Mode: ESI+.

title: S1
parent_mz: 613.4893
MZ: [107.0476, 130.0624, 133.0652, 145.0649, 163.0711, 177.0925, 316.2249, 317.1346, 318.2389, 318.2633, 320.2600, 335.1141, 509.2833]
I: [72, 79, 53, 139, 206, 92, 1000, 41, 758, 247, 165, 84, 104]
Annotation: Best ion formula, uncertain: C36H66N2NaO4+. This scan alone may not settle the call. Elutes at 398 s.
Peak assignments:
- 320.2600 C20H34NO2+
- 318.2633 C17H36NO4+
- 177.0925 C11H13O2+
- 145.0649 C10H9O+
- 133.0652 C9H9O+
- 130.0624 C7H9NNa+

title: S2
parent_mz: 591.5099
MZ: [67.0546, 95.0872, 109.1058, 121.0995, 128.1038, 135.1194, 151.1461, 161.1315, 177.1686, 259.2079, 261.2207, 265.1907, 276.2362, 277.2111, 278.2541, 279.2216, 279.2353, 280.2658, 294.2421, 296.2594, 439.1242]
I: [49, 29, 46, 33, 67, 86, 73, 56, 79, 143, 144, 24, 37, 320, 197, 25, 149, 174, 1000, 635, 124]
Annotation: Best ion formula, uncertain: C36H67N2O4+. This ion alone may not settle the call. Elutes at 398 s.
Peak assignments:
- 296.2594 C18H34NO2+
- 294.2421 C18H32NO2+
- 280.2658 C18H34NO+
- 277.2111 C13H29N2O4+
- 261.2207 C18H29O+
- 259.2079 C18H27O+
- 161.1315 C12H17+
- 67.0546 C5H7+

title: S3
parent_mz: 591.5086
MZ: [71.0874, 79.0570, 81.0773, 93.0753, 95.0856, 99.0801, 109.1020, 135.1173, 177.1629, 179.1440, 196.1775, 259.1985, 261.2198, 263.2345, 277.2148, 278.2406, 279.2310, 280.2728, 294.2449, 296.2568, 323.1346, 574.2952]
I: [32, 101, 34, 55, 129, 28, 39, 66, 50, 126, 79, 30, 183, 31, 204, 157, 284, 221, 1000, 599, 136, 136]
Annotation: Best ion formula, uncertain: C36H67N2O4+. This ion alone may not settle the call. Elutes at 397 s.
Peak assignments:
- 296.2568 C18H34NO2+
- 294.2449 C18H32NO2+
- 279.2310 C18H31O2+
- 261.2198 C18H29O+
- 179.1440 C12H19O+
- 177.1629 C13H21+
- 135.1173 C10H15+
- 95.0856 C7H11+

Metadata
Source given for the study: unidentified soil organisms
Acquired on: TripleTOF 5600
Study design: Untargeted metabolomics of soil samples was used to study how soil metabolites change under different nitrogen deposition conditions.
Material: soil
Method: positive mode, TripleTOF 5600
Project: Nitrogen deposition soil samples
Repository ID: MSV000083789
